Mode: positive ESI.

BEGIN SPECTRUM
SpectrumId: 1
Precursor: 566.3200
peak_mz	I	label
566.3222	0.11	C28H50NNaO7P+ (precursor)
508.2502	0.06
507.2480	1.00	C25H41NaO7P+ (C3H9N lost)
146.9820	0.05	C2H5NaO4P+
104.1069	0.38	C5H14NO+
END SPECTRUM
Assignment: Probably LPC 20:4, C28H50NO7P, as [M+Na]+. (p = 0.89). RT 406 s.

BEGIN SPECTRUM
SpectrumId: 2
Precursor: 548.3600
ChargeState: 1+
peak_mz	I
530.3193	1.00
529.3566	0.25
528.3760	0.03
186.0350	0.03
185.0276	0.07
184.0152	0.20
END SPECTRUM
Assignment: Best ion formula, uncertain: C28H53NO7P+. What was isolated is the M+2 isotope of that ion. RT 442 s.

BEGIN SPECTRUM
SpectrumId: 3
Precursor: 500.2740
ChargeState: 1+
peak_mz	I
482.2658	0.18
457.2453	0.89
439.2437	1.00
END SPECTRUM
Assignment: The ion is C23H44NNaO7P+. A better scan would help confirm this. RT 428 s.

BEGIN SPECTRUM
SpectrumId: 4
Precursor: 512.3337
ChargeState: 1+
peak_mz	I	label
512.3348	0.53	C24H51NO8P+ (precursor)
494.3243	0.13	C24H49NO7P+ (H2O lost)
329.2690	0.03
258.1099	0.04	C8H21NO6P+
184.0733	1.00	C5H15NO4P+
124.9998	0.02
104.1068	0.79	C5H14NO+
END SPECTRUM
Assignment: Tentatively the lipid LPC 16:0;O (C24H50NO8P, [M+H]+). (p = 0.99). RT 404 s.

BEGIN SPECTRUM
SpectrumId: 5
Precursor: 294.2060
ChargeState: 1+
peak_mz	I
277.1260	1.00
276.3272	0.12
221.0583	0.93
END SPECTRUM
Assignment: Best ion formula, uncertain: C17H28NO3+. A better scan would help confirm this. Much of the strong signal is not assigned to this ion. RT 321 s.

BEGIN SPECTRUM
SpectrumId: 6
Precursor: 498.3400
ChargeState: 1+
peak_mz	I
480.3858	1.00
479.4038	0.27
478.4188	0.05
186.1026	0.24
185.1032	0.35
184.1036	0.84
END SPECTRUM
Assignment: Best ion formula, uncertain: C27H48NO7+. A better scan would help confirm this. Much of the strong signal is not assigned to this ion. RT 439 s.

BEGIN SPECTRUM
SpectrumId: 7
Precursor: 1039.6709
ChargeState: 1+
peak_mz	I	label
521.3425	0.10
520.3397	0.95
502.3291	0.19	C26H49NO6P+
337.2736	0.02
258.1100	0.03
184.0733	1.00	C5H15NO4P+
124.9998	0.03
104.1068	0.55	C5H14NO+
END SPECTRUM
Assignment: Best ion formula, uncertain: C52H101N2O14P2+. (p = 0.84). RT 413 s.

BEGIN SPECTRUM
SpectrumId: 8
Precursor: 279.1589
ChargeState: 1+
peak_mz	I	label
261.3131	0.14
243.2675	0.03
205.0849	1.00	C12H13O3+ (C4H10O lost)
203.9296	0.03
149.0165	0.22
END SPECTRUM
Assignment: Best ion formula, uncertain: C16H23O4+. (p = 0.83). RT 291 s.

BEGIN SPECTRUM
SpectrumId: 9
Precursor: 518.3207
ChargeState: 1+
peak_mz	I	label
518.3220	0.20	C24H50NNaO7P+ (precursor)
459.2487	0.95	C21H41NaO7P+ (C3H9N lost)
335.2562	0.03
313.2740	0.69	C19H37O3+
146.9819	1.00	C2H5NaO4P+
104.1069	0.02
END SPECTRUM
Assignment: Tentatively the lipid LPC 16:0 (C24H50NO7P, [M+Na]+). (p = 0.64). RT 437 s.

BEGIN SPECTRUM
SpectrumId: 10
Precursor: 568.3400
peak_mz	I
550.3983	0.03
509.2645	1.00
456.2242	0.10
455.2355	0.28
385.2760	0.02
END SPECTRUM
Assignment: Candidate ion formulas, none certain: C30H51NO7P+, score 0.11. RT 431 s.

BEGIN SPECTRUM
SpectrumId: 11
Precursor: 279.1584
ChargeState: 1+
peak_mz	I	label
240.1006	0.05
226.0368	0.02
184.0739	0.05
149.0234	1.00	C8H5O3+
109.1010	0.03
104.1070	0.03
95.0855	0.04	C7H11+
END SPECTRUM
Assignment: [M+H]+ of C16H22O4; a weak lead is Dibutyl phthalate, CCCCOC(=O)c1ccccc1C(=O)OCCCC or something close to it. (p = 0.51). RT 420 s.
Structure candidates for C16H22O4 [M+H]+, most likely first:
51% Dibutyl phthalate, CCCCOC(=O)c1ccccc1C(=O)OCCCC
7% Diisobutyl phthalate, CC(C)COC(=O)c1ccccc1C(=O)OCC(C)C
5% MEHP, CCCCC(CC)COC(=O)c1ccccc1C(=O)O
37% something else

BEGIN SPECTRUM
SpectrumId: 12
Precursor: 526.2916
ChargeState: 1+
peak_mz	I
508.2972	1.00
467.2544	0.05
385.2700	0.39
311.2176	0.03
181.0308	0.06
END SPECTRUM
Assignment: Best ion formula, uncertain: C27H45NO7P+. A better scan would help confirm this. RT 406 s.

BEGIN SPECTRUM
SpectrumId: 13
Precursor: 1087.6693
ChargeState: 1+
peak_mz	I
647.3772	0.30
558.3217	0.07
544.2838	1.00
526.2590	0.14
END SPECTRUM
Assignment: The ion is C56H101N2O14P2+. A better scan would help confirm this. Much of the strong signal is not assigned to this ion. RT 409 s.

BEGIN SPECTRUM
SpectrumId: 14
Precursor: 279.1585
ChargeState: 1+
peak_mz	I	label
275.8494	0.02
261.2216	0.04
149.0233	1.00	C8H5O3+
145.1016	0.02
135.1179	0.03
123.0271	0.02
121.1014	0.02
109.1012	0.04
95.0852	0.07	C7H11+
END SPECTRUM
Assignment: [M+H]+ of C16H22O4; a weak lead is Dibutyl phthalate, CCCCOC(=O)c1ccccc1C(=O)OCCCC or something close to it. Likely class: Benzene and substituted derivatives. (p = 0.51). RT 443 s.
Structure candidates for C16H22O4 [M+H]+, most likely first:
51% Dibutyl phthalate, CCCCOC(=O)c1ccccc1C(=O)OCCCC
7% Diisobutyl phthalate, CC(C)COC(=O)c1ccccc1C(=O)OCC(C)C
5% MEHP, CCCCC(CC)COC(=O)c1ccccc1C(=O)O
37% something else

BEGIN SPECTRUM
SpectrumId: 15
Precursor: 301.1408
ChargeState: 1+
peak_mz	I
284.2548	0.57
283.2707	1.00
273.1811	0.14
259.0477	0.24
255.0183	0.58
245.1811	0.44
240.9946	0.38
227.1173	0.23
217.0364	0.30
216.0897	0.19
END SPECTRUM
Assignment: Best ion formula, uncertain: C16H22NaO4+. A better scan would help confirm this. Much of the strong signal is not assigned to this ion. RT 347 s.

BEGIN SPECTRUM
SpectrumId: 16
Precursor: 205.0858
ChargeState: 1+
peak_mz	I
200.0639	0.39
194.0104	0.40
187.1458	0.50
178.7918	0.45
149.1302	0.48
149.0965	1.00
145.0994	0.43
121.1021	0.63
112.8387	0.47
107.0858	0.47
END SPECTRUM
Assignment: The ion is C12H13O3+. A better scan would help confirm this. RT 431 s.

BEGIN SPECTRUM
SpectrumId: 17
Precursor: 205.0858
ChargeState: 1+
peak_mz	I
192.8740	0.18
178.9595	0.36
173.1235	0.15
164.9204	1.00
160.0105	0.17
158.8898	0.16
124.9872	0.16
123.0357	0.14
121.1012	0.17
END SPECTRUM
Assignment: Reads as inorganic or metal-containing ion. A better scan would help confirm this. (p = 0.78). RT 285 s.

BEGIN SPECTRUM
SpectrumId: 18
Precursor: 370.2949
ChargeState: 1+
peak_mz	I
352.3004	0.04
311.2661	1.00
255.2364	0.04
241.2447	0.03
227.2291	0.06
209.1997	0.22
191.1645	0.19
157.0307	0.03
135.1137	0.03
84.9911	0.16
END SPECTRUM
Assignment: The ion is C21H40NO4+. A better scan would help confirm this. Much of the strong signal is not assigned to this ion. RT 309 s.

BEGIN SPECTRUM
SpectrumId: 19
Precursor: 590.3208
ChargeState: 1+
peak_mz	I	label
590.3204	0.07	C30H50NNaO7P+ (precursor)
531.2480	0.80	C27H41NaO7P+ (C3H9N lost)
407.2555	0.52
385.2734	0.41	C25H37O3+
291.2312	0.05	C19H31O2+
247.2053	0.03
184.0733	0.03
146.9817	1.00	C2H5NaO4P+
133.0858	0.06
104.1068	0.04
END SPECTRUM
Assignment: Probably LPC 22:6, C30H50NO7P, as [M+Na]+. (p = 0.76). RT 388 s.

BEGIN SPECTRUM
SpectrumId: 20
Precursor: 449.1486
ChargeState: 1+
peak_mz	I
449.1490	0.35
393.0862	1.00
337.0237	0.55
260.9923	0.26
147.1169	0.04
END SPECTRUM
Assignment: Precursor loses C4H8 to 393.0862. Candidate ion formulas, none certain: C19H31O8P2+, score 0.17. RT 305 s.

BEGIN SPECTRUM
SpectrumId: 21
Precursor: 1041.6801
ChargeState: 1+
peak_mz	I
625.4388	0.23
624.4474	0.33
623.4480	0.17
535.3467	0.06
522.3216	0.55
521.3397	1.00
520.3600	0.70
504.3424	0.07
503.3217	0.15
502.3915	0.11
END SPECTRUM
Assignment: Best ion formula, uncertain: C52H101N2O14P2+. What was isolated is the M+2 isotope of that ion. RT 416 s.

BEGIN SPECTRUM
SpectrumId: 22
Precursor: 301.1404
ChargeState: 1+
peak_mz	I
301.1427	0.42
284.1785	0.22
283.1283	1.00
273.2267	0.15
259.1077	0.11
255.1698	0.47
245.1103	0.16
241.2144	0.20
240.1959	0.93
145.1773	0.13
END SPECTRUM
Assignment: The ion is C16H22NaO4+. This ion alone may not settle the call. Much of the strong signal is not assigned to this ion. RT 390 s.

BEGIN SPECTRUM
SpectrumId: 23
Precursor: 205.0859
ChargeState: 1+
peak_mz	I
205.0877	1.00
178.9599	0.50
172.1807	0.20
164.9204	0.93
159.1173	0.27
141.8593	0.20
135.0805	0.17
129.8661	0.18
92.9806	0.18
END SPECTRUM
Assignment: Reads as inorganic or metal-containing ion. A better scan would help confirm this. (p = 0.78). RT 340 s.

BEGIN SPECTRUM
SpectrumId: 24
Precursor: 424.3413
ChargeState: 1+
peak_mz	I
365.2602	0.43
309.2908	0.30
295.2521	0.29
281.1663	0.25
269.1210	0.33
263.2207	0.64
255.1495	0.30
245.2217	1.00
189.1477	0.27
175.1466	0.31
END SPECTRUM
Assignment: Best ion formula, uncertain: C25H46NO4+. RT 400 s.

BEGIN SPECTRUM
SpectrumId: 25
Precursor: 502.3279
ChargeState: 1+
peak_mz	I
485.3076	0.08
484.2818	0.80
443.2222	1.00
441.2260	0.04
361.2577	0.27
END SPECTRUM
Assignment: Best ion formula, uncertain: C26H49NO6P+. A better scan would help confirm this. RT 416 s.

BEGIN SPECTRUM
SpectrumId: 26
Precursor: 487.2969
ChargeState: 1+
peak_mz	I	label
431.2350	0.16	C25H36O4P+ (C4H8 lost)
375.1720	1.00	C21H28O4P+
319.1096	0.18	C17H20O4P+
END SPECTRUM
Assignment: Tentatively CC(C)(C)c1cc2c(c(C(C)(C)C)c1)OP(=O)(O)Oc1c(cc(C(C)(C)C)cc1C(C)(C)C)C2 (C29H43O4P, [M+H]+). Likely class: Organic phosphoric acids and derivatives. (p = 0.54). RT 364 s.
Structure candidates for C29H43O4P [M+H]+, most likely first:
54% CC(C)(C)c1cc2c(c(C(C)(C)C)c1)OP(=O)(O)Oc1c(cc(C(C)(C)C)cc1C(C)(C)C)C2
4% CC(C)(C)c1ccc2c(C(C)(C)C)c1Cc1c(C(C)(C)C)ccc(c1C(C)(C)C)OP(=O)(O)O2
4% COP1(=O)Oc2c(cc(C(C)(C)C)cc2C(C)(C)C)-c2cc(C(C)(C)C)cc(C(C)(C)C)c2O1
4% CC(C)(C)c1cc2c(c(C(C)(C)C)c1)Cc1c(cc(C(C)(C)C)cc1C(C)(C)C)OP(=O)(O)O2
34% something else

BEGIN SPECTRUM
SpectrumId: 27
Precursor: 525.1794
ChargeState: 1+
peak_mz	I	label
525.1804	0.60	C25H35O8P2+ (precursor)
469.1176	1.00	C21H27O8P2+ (C4H8 lost)
413.0553	0.35	C17H19O8P2+
337.0237	0.74	C11H15O8P2+
239.0470	0.07	C11H12O4P+
227.0470	0.02
147.1168	0.08	C11H15+
END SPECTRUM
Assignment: Best ion formula, uncertain: C25H35O8P2+. (p = 0.67). RT 321 s.
Structure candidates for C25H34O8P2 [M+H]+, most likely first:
13% CC(C)(C)c1ccc(OP2(=O)OCC3(COP(=O)(Oc4ccccc4)OC3)CO2)c(C(C)(C)C)c1 (in silico)
87% something else

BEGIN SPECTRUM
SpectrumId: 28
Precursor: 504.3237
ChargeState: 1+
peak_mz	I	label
487.2964	0.19	C29H44O4P+ (NH3 lost)
448.1726	0.07
431.2347	0.67	C25H36O4P+ (C4H11N lost)
375.1718	1.00	C21H28O4P+
354.1922	0.03
337.2162	0.08
319.1092	0.08	C17H20O4P+
218.1017	0.02
217.0991	0.05	C10H18O3P+
128.9532	0.02
END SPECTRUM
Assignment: Best ion formula, uncertain: C29H47NO4P+. (p = 0.59). RT 334 s.
Structure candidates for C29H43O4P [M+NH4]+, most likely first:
47% CC(C)(C)c1cc2c(c(C(C)(C)C)c1)OP(=O)(O)Oc1c(cc(C(C)(C)C)cc1C(C)(C)C)C2
53% something else

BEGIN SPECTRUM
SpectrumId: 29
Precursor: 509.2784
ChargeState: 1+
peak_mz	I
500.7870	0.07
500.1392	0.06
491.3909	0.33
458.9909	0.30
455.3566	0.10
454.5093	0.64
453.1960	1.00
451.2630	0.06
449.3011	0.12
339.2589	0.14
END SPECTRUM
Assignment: The ion is C29H43NaO4P+. This ion alone may not settle the call. RT 361 s.

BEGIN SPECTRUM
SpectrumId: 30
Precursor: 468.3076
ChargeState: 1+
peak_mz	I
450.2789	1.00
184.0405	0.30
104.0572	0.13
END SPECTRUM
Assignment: The ion is C22H47NO7P+. A better scan would help confirm this. Much of the strong signal is not assigned to this ion. RT 385 s.

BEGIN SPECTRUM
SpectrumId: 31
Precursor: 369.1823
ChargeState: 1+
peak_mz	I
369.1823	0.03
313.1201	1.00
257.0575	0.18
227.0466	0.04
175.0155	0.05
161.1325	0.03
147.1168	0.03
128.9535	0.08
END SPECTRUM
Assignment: Precursor loses C4H8 to 313.1201. Candidate ion formulas, none certain: C19H30O5P+, score 0.55. The first would be C19H29O5P as [M+H]+. Under C19H30O5P+: fragments: 313.1201 C15H22O5P+, 257.0575 C11H14O5P+, 175.0155 C6H8O4P+. RT 296 s.

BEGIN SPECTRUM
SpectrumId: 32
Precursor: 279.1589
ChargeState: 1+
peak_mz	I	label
261.2188	0.03
254.9910	0.03
252.9289	0.03
236.2378	0.03
222.2215	0.02
220.9699	0.05
163.1444	0.02
149.0233	1.00	C8H5O3+
109.1012	0.03
95.0855	0.03
END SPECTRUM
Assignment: Likely formula C16H22O4 ([M+H]+, ion C16H23O4+). A better scan would help confirm this. (p = 0.86). RT 339 s.
Structure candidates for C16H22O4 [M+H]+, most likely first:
30% Diisobutyl phthalate, CC(C)COC(=O)c1ccccc1C(=O)OCC(C)C
8% Dibutyl phthalate, CCCCOC(=O)c1ccccc1C(=O)OCCCC
6% MEHP, CCCCC(CC)COC(=O)c1ccccc1C(=O)O
5% Octyl hydrogen phthalate, CCCCCCCCOC(=O)c1ccccc1C(=O)O
51% something else

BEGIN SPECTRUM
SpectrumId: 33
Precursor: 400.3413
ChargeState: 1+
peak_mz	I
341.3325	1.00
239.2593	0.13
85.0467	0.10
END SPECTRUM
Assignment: The ion is C23H46NO4+. Much of the strong signal is not assigned to this ion. RT 437 s.

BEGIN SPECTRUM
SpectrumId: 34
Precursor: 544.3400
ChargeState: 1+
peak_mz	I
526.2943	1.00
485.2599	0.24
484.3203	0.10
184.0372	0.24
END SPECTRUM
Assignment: The ion is C28H51NO7P+. A better scan would help confirm this. Much of the strong signal is not assigned to this ion. RT 421 s.

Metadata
Instrument: LTQ Velos ETD
This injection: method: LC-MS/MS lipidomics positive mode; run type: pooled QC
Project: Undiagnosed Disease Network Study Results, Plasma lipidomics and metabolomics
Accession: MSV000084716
